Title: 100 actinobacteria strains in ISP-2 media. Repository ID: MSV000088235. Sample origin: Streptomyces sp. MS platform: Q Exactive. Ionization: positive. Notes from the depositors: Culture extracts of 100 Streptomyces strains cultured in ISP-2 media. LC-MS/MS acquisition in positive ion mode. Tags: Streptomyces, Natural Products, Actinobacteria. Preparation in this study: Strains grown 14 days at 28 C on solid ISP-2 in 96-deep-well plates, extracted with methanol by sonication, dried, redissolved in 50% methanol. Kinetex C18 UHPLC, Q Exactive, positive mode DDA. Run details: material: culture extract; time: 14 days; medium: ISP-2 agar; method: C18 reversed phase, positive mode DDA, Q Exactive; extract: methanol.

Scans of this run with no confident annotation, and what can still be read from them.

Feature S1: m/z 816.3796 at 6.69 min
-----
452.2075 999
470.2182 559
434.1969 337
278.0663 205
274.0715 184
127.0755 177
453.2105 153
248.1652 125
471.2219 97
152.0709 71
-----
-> Low-mass fragments fit 152.0709 C8H10NO2+, 127.0755 C7H11O2+.

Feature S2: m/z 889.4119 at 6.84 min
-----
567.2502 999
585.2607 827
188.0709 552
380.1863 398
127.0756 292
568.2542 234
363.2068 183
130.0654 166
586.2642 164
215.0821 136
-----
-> Low-mass fragments fit 130.0654 C9H8N+, 127.0756 C7H11O2+. Possible markers: 130.0654 (indole methylene).

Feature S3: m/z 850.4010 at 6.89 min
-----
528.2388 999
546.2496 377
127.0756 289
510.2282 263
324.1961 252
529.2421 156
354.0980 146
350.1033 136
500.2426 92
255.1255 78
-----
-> Low-mass fragments fit 127.0756 C7H11O2+.

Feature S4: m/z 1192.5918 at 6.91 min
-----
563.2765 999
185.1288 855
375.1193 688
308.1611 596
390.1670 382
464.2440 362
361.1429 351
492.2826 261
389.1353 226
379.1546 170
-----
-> No annotation.

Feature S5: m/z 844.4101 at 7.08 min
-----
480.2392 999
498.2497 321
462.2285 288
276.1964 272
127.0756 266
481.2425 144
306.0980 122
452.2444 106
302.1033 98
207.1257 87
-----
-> Low-mass fragments fit 127.0756 C7H11O2+.

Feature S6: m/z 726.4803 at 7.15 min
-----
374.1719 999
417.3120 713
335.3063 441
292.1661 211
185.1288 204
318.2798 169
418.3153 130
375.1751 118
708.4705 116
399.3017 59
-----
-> Losses from the precursor: H2O to 708.4705.

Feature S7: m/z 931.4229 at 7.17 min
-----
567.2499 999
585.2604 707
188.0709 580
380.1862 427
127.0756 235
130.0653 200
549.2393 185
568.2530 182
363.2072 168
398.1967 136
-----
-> Low-mass fragments fit 130.0653 C9H8N+, 127.0756 C7H11O2+. Possible markers: 130.0653 (indole methylene).

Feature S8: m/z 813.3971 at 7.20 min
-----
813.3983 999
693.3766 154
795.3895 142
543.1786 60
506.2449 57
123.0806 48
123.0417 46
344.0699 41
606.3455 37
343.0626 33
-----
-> Losses from the precursor: H2O to 795.3895. Low-mass fragments fit 123.0806 C8H11O+.

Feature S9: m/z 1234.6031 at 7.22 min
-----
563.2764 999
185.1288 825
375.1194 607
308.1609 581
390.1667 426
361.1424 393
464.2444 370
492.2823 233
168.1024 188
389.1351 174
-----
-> No annotation.

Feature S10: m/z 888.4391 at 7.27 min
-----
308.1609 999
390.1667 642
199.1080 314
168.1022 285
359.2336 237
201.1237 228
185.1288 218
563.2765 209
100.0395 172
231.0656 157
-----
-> Low-mass fragments fit 100.0395 C4H6NO2+.

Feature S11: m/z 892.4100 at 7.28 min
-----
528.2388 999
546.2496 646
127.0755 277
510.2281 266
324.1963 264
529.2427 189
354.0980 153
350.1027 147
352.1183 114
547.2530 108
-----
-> Low-mass fragments fit 127.0755 C7H11O2+.

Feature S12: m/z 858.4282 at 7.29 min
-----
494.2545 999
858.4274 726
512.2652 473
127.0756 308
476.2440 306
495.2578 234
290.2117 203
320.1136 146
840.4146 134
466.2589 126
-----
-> Losses from the precursor: H2O to 840.4146. Low-mass fragments fit 127.0756 C7H11O2+.

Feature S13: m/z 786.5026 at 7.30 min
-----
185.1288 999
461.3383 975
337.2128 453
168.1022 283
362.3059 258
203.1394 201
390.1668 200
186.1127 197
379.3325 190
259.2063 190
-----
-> No annotation.

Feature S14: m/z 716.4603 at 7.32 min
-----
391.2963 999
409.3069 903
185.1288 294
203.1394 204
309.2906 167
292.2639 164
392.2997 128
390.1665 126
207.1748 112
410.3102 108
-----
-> [M+H]+ of C38H61N5O8; probably nocardichelin B, CCCCCCCCCCCC=CC(=O)N(O)CCCCCNC(=O)CCC(=O)N(O)CCCCCNC(=O)C1COC(c2ccccc2O)=N1 or a near isomer.
Assigned peaks: m/z 185.1288 C9H17N2O2+; m/z 203.1394 C9H19N2O3+; m/z 207.1748 C14H23O+; m/z 292.2639 C19H34NO+; m/z 309.2906 C19H37N2O+; m/z 390.1665 C19H24N3O6+; m/z 391.2963 C23H39N2O3+; m/z 409.3069 C23H41N2O4+

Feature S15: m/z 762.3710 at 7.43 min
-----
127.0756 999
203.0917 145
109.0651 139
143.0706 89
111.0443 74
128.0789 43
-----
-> Low-mass fragments fit 143.0706 C7H11O3+, 127.0756 C7H11O2+, 111.0443 C6H7O2+, 109.0651 C7H9O+.

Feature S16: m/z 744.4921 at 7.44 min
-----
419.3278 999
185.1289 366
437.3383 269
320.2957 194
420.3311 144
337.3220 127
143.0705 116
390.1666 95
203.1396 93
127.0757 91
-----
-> Low-mass fragments fit 143.0705 C7H11O3+, 127.0757 C7H11O2+.

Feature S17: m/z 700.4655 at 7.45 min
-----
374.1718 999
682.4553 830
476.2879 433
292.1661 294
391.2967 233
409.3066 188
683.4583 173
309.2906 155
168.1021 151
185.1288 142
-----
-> Best ion formula, uncertain: C38H62N5O7+.
Assigned peaks: m/z 168.1021 C9H14NO2+; m/z 185.1288 C9H17N2O2+; m/z 292.1661 C15H22N3O3+; m/z 309.2906 C19H37N2O+; m/z 374.1718 C19H24N3O5+; m/z 391.2967 C23H39N2O3+; m/z 409.3066 C23H41N2O4+; m/z 476.2879 C24H38N5O5+; m/z 682.4553 C38H60N5O6+

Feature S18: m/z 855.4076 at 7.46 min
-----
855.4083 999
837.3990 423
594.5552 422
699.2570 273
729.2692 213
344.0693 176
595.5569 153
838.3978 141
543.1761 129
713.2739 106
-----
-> Losses from the precursor: H2O to 837.3990.

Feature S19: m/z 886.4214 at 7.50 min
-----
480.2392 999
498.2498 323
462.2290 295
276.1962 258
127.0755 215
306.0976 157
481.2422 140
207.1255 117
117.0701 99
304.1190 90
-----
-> Low-mass fragments fit 127.0755 C7H11O2+, 117.0701 C9H9+.

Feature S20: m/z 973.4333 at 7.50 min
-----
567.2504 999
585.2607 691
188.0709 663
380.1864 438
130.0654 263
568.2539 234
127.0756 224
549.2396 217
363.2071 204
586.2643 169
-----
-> Low-mass fragments fit 130.0654 C9H8N+, 127.0756 C7H11O2+. Possible markers: 130.0654 (indole methylene).

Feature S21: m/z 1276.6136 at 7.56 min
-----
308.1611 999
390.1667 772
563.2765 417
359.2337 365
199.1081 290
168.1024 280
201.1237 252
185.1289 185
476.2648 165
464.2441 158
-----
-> Unassigned.

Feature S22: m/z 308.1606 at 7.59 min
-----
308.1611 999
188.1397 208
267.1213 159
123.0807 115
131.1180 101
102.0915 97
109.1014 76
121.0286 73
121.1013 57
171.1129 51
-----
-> Formula candidates: C15H22N3O4+ 0.67. Top candidate: [M+H]+ of C15H21N3O4. Under C15H22N3O4+: main product ions: 188.1397 C8H18N3O2+, 171.1129 C8H15N2O2+, 131.1180 C6H15N2O+, 123.0807 C8H11O+, 121.1013 C9H13+, 121.0286 C7H5O2+, 109.1014 C8H13+, 102.0915 C5H12NO+.

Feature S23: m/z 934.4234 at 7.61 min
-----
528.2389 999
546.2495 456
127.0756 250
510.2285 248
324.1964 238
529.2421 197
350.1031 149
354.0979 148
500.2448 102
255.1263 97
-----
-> Low-mass fragments fit 127.0756 C7H11O2+.

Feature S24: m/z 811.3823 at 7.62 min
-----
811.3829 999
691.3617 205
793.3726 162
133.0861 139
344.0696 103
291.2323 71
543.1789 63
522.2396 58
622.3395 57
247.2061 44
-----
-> Losses from the precursor: H2O to 793.3726. Low-mass fragments fit 133.0861 C6H13O3+. Possible markers: 133.0861 (polyethylene glycol unit).

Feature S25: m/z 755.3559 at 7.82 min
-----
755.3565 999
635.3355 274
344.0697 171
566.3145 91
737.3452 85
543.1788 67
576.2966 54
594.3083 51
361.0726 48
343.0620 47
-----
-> Losses from the precursor: H2O to 737.3452.

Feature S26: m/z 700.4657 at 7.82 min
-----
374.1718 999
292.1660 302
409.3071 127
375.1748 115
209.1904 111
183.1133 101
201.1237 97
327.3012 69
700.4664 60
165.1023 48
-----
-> C38H62N5O7+; most likely C38H61N5O7 as [M+H]+. No structure assigned.
Assigned peaks: m/z 165.1023 C9H13N2O+; m/z 183.1133 C9H15N2O2+; m/z 201.1237 C9H17N2O3+; m/z 209.1904 C14H25O+; m/z 292.1660 C15H22N3O3+; m/z 327.3012 C19H39N2O2+; m/z 374.1718 C19H24N3O5+; m/z 409.3071 C23H41N2O4+; m/z 700.4664 C38H62N5O7+ precursor
Structure candidates for C38H61N5O7 [M+H]+, most likely first: CCCCCCCCCCCC=CC(=O)N(O)CCCCCNC(=O)CCC(=O)N(O)CCCCCNC(=O)C1COC(c2ccccc2)=N1 (in silico), p=23%; other, p=77%

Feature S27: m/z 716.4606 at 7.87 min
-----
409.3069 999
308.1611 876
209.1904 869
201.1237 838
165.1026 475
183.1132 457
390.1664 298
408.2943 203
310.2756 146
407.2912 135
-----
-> Tentatively nocardichelin B, CCCCCCCCCCCC=CC(=O)N(O)CCCCCNC(=O)CCC(=O)N(O)CCCCCNC(=O)C1COC(c2ccccc2O)=N1 or a related isomer (C38H61N5O8, [M+H]+). Class: Carboxylic acids and derivatives.
Assigned peaks: m/z 165.1026 C9H13N2O+; m/z 183.1132 C9H15N2O2+; m/z 201.1237 C9H17N2O3+; m/z 209.1904 C14H25O+; m/z 308.1611 C15H22N3O4+; m/z 310.2756 C19H36NO2+; m/z 390.1664 C19H24N3O6+; m/z 407.2912 C23H39N2O4+; m/z 409.3069 C23H41N2O4+
Structure candidates for C38H61N5O8 [M+H]+, most likely first: nocardichelin B, CCCCCCCCCCCC=CC(=O)N(O)CCCCCNC(=O)CCC(=O)N(O)CCCCCNC(=O)C1COC(c2ccccc2O)=N1, p=63%; other, p=37%

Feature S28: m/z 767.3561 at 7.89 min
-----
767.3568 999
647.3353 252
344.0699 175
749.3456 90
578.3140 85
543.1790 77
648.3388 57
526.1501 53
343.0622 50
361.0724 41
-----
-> Losses from the precursor: H2O to 749.3456.

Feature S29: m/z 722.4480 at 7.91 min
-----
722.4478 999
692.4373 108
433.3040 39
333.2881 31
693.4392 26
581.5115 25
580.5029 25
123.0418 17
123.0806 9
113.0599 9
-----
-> Best ion formula, uncertain: C38H61N5NaO7+. Another ion of the same compound would help confirm this.
Assigned peaks: m/z 113.0599 C6H9O2+; m/z 123.0418 C5H8NaO2+; m/z 123.0806 C8H11O+; m/z 333.2881 C19H38N2NaO+; m/z 692.4373 C37H59N5NaO6+; m/z 722.4478 C38H61N5NaO7+ precursor

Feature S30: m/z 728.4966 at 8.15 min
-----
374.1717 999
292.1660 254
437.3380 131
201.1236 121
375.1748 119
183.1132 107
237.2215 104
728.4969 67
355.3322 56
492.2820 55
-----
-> C40H66N5O7+; most likely C40H65N5O7 as [M+H]+. No structure assigned.
Assigned peaks: m/z 183.1132 C9H15N2O2+; m/z 201.1236 C9H17N2O3+; m/z 237.2215 C16H29O+; m/z 292.1660 C15H22N3O3+; m/z 355.3322 C21H43N2O2+; m/z 374.1717 C19H24N3O5+; m/z 437.3380 C25H45N2O4+; m/z 492.2820 C24H38N5O6+; m/z 728.4969 C40H66N5O7+ precursor

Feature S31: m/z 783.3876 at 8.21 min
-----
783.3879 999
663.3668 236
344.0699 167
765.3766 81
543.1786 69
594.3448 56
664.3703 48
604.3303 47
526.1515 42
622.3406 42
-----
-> Losses from the precursor: H2O to 765.3766.

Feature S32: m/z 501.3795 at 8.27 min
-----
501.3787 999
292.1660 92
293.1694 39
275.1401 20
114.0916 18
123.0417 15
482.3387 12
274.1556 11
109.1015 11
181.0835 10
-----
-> Low-mass fragments fit 114.0916 C6H12NO+, 109.1015 C8H13+.

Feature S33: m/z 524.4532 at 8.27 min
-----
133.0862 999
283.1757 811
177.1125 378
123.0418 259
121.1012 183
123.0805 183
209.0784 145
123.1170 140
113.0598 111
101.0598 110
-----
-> Best ion formula, uncertain: C28H62NO7+.
Assigned peaks: m/z 101.0598 C5H9O2+; m/z 113.0598 C6H9O2+; m/z 121.1012 C9H13+; m/z 123.0805 C8H11O+; m/z 123.1170 C9H15+; m/z 283.1757 C12H27O7+
Structure candidates for C28H58O7 [M+NH4]+, most likely first: CCCCCCCCCCCCCCCCOCCOCCOCCOCCOCCOCCO, p=37%; CCCCCCCCCCCCCCC(C)OCCOCCOCCOCCOCCOCCO (in silico), p=3%; other, p=60%

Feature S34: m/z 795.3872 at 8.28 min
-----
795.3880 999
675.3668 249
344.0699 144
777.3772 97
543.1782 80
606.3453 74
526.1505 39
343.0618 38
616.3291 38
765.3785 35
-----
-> Losses from the precursor: H2O to 777.3772, CH2O to 765.3785.
